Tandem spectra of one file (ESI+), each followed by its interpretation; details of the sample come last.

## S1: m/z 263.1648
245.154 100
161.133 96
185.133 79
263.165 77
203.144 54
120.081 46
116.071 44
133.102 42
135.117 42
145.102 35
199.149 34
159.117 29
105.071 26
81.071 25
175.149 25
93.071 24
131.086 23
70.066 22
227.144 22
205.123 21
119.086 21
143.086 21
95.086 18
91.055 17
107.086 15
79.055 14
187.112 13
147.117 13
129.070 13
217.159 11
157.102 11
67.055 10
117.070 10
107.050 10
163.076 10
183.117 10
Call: Losses from the precursor: H2O to 245.154, 2 H2O to 227.144, C2H4O2 to 203.144, CH2O2 + H2O to 199.149. Small ions: 161.133 C12H17+, 159.117 C12H15+, 157.102 C12H13+, 147.117 C11H15+, 145.102 C11H13+, 143.086 C11H11+, 135.117 C10H15+, 133.102 C10H13+, 131.086 C10H11+, 129.070 C10H9+, 119.086 C9H11+, 117.070 C9H9+, 107.086 C8H11+, 107.050 C7H7O+, 105.071 C8H9+, 95.086 C7H11+, 93.071 C7H9+, 91.055 C7H7+, 81.071 C6H9+, 79.055 C6H7+. No formula scored well. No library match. Retention 9.5 min.

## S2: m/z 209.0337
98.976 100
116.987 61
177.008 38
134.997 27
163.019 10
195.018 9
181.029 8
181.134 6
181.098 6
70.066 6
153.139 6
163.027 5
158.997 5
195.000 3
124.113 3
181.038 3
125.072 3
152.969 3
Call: Probably not a sample metabolite as such: calcium adduct ion, CaC5H13O6+. Estimated probability 0.86. Retention 9.4 min.

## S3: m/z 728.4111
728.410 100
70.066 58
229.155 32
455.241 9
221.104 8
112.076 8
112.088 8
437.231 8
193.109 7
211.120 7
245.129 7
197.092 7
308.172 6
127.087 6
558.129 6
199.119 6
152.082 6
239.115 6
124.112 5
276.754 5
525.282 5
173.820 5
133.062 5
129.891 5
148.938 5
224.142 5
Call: Small ions: 152.082 C7H10N3O+, 127.087 C6H11N2O+, 112.088 C5H10N3+, 112.076 C6H10NO+. No formula scored well. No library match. Retention 9.5 min.

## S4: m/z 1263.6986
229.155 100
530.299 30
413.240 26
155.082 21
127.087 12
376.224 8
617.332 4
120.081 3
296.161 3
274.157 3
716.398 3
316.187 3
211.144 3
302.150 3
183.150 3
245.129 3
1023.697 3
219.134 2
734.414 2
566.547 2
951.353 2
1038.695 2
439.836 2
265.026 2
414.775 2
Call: Small ions: 155.082 C7H11N2O2+, 127.087 C6H11N2O+. No formula scored well. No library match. Retention 9.4 min.

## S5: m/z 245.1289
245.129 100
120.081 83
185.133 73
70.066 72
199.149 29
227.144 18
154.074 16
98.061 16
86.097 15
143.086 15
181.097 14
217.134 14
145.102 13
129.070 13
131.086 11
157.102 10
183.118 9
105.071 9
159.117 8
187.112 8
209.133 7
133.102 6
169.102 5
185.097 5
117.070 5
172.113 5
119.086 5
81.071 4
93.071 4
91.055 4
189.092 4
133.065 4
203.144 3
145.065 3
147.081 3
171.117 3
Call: Likely cyclo(L-Phe-D-Pro), O=C1NC(Cc2ccccc2)C(=O)N2CCCC12 or a close isomer (C14H16N2O2, [M+H]+). Likely class: Carboxylic acids and derivatives. Estimated probability 0.76. Retention 9.5 min.
Chance of each structure for C14H16N2O2 [M+H]+: cyclo(L-Phe-D-Pro), O=C1NC(Cc2ccccc2)C(=O)N2CCCC12: 0.76; O=C1NC(=O)C(Cc2ccccc2)N2CCCC12: 0.06; O=C1NC(=O)N2CCCC2C1Cc1ccccc1: 0.03; other: 0.15
Peak assignments: 245.129 C14H17N2O2+ (precursor); 217.134 C13H17N2O+ loss of CO; 189.092 C12H13O2+ loss of C2H4N2; 187.112 C13H15O+ loss of CH2N2O; 185.097 C13H13O+ loss of CH4N2O; 181.097 C9H13N2O2+ loss of C5H4; 172.113 C12H14N+ loss of C2H3NO2; 171.117 C13H15+ loss of CH2N2O2; 169.102 C13H13+ loss of CH4N2O2; 159.117 C12H15+ loss of C2H2N2O2; 157.102 C12H13+ loss of C2H4N2O2; 154.074 C7H10N2O2+•; 147.081 C10H11O+ loss of C4H6N2O; 145.102 C11H13+; 145.065 C10H9O+; 143.086 C11H11+; 133.102 C10H13+; 133.065 C9H9O+; 131.086 C10H11+; 129.070 C10H9+; 120.081 C8H10N+; 119.086 C9H11+; 117.070 C9H9+; 105.071 C8H9+; 98.061 C5H8NO+; 93.071 C7H9+; 91.055 C7H7+; 86.097 C5H12N+; 81.071 C6H9+; 70.066 C4H8N+

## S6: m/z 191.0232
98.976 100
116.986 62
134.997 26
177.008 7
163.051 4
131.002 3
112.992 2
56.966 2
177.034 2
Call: Probably not a sample metabolite as such: calcium adduct ion, CaC5H11O5+. Estimated probability 0.88. Retention 9.4 min.

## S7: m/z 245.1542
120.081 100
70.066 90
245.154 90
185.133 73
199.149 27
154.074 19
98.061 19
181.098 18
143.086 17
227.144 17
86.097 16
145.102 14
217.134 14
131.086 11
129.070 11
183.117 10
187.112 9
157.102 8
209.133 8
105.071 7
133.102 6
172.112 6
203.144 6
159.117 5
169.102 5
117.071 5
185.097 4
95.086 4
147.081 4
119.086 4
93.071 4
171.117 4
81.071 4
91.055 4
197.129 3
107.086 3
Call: Losses from the precursor: H2O to 227.144, CH2O2 to 199.149, C2H4O2 to 185.133. Small ions: 172.112 C12H14N+, 159.117 C12H15+, 157.102 C12H13+, 145.102 C11H13+, 143.086 C11H11+, 133.102 C10H13+, 131.086 C10H11+, 129.070 C10H9+, 105.071 C8H9+, 86.097 C5H12N+. No formula scored well. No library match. Retention 9.5 min.

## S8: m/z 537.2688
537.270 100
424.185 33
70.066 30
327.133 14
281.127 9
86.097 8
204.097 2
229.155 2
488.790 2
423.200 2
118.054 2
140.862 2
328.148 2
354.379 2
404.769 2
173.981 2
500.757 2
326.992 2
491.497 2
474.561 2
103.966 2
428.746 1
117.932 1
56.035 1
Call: Ion C24H37N6O8+, likely [M+H]+ of C24H36N6O8; structure open. This scan alone may not settle the call. Estimated probability 0.71. Retention 9.4 min.
Peak assignments: 537.270 C24H37N6O8+ (precursor); 424.185 C18H26N5O7+; 423.200 C18H27N6O6+; 328.148 C9H22N5O8+; 327.133 C15H21NO7+•; 281.127 C14H19NO5+•; 229.155 C11H21N2O3+; 86.097 C5H12N+; 70.066 C4H8N+

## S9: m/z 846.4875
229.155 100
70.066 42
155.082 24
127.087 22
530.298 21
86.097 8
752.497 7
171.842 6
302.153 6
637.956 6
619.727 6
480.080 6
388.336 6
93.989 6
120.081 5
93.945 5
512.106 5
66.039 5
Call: Ion formula probably C44H64N9O8+. Another ion of the same compound would help confirm this. Estimated probability 0.52. Retention 9.5 min.
Peak assignments: 229.155 C11H21N2O3+; 155.082 C7H11N2O2+; 127.087 C6H11N2O+; 120.081 C8H10N+; 86.097 C5H12N+; 70.066 C4H8N+

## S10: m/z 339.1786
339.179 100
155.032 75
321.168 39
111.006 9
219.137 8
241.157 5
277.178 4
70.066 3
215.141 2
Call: Losses from the precursor: H2O to 321.168. Formula candidates: C16H28NaO6+, score 0.72. Top candidate: [M+Na]+ of C16H28O6. Under C16H28NaO6+: peaks explained: 321.168 C16H26NaO5+, 277.178 C15H26NaO3+, 219.137 C12H20NaO2+, 155.032 C5H8NaO4+, 111.006 C3H4NaO3+. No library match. Retention 9.5 min.

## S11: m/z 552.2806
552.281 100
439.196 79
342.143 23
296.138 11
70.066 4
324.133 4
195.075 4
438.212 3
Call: Tentatively CC(C)CC(NC(=O)C1CCCN1C(=O)C(Cc1ccccc1)NC(=O)C1CCCN1C(=O)CN)C(=O)O or a related isomer (C27H39N5O6, [M+Na]+). Likely class: Polypeptides. Estimated probability 0.52. Retention 9.5 min.
Chance of each structure for C27H39N5O6 [M+Na]+: CCC(C)C(NC(=O)C1CCCN1C(=O)C(Cc1ccccc1)NC(=O)C1CCCN1C(=O)CN)C(=O)O: 0.30; CC(C)CC(NC(=O)C1CCCN1C(=O)C(Cc1ccccc1)NC(=O)C1CCCN1C(=O)CN)C(=O)O: 0.19; other: 0.51
Peak assignments: 552.281 C27H39N5NaO6+ (precursor); 439.196 C21H28N4NaO5+; 438.212 C21H29N5NaO4+; 324.133 C16H19N3NaO3+; 296.138 C15H19N3NaO2+; 195.075 C7H12N2NaO3+; 70.066 C4H8N+

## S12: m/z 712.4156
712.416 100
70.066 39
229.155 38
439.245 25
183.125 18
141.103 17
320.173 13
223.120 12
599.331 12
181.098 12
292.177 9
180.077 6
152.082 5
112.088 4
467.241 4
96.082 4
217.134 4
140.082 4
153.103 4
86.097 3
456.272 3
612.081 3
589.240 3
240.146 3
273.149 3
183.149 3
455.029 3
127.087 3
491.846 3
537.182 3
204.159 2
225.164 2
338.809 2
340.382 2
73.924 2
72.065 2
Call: Small ions: 153.103 C8H13N2O+, 152.082 C7H10N3O+, 141.103 C7H13N2O+, 140.082 C6H10N3O+, 127.087 C6H11N2O+, 112.088 C5H10N3+, 96.082 C6H10N+, 86.097 C5H12N+. No formula scored well. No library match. Retention 9.5 min.

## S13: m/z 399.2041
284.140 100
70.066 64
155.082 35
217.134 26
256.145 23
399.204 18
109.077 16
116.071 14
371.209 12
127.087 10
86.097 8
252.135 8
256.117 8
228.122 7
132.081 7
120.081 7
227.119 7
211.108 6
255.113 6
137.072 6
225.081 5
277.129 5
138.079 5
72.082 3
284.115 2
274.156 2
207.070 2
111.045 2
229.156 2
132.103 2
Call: Ion C21H27N4O4+, likely [M+H]+ of C21H26N4O4; structure open. Estimated probability 0.77. Retention 9.5 min.
Peak assignments: 399.204 C21H27N4O4+ (precursor); 371.209 C20H27N4O3+ loss of CO; 284.140 C16H18N3O2+; 256.145 C15H18N3O+; 255.113 C15H15N2O2+; 252.135 C12H18N3O3+; 227.119 C14H15N2O+; 217.134 C13H17N2O+; 211.108 C10H15N2O3+; 155.082 C7H11N2O2+; 137.072 C7H9N2O+; 132.081 C9H10N+; 127.087 C6H11N2O+; 120.081 C8H10N+; 116.071 C5H10NO2+; 109.077 C6H9N2+; 86.097 C5H12N+; 70.066 C4H8N+

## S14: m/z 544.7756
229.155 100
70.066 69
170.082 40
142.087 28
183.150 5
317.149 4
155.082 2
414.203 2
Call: Small ions: 170.082 C8H12NO3+, 142.087 C7H12NO2+. No formula scored well. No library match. Retention 9.5 min.

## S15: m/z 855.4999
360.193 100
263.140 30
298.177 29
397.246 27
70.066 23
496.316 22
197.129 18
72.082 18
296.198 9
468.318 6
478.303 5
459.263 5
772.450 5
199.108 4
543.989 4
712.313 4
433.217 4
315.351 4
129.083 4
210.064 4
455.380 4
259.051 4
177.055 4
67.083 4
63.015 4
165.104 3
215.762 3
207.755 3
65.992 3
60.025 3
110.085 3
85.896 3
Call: Ion C43H67N8O10+, likely [M+H]+ of C43H66N8O10; structure open. Likely class: Polypeptides. Estimated probability 0.88. Retention 9.5 min.
Chance of each structure for C43H66N8O10 [M+H]+: CC(C)C(NC(=O)C(NC(=O)C1CCCN1C(=O)C(N)C(C)O)C(C)C)C(=O)NC(C(=O)N1CCCC1C(=O)N1CCCC1C(=O)NC(Cc1ccccc1)C(=O)O)C(C)C: 0.51; other: 0.49
Peak assignments: 496.316 C24H42N5O6+; 468.318 C22H46NO9+; 360.193 C19H26N3O4+; 298.177 C14H24N3O4+; 296.198 C15H26N3O3+; 263.140 C14H19N2O3+; 199.108 C9H15N2O3+; 197.129 C10H17N2O2+; 72.082 C4H10N+; 70.066 C4H8N+

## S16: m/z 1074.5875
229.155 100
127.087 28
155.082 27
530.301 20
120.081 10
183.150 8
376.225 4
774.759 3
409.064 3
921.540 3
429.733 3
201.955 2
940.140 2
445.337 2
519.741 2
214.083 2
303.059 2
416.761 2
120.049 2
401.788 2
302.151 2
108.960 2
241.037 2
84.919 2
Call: Small ions: 155.082 C7H11N2O2+, 127.087 C6H11N2O+, 120.081 C8H10N+. No formula scored well. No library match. Retention 9.5 min.

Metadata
Organism: Bacillus amyloliquefaciens
Instrument: Q Exactive
Preparation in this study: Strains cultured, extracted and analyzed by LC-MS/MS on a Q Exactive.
This injection: strain: GZYCT-4
Title: Tiny Earth JGI strains Batch 1
Tags: Tiny Earth, JGI, Antibiotic Discovery
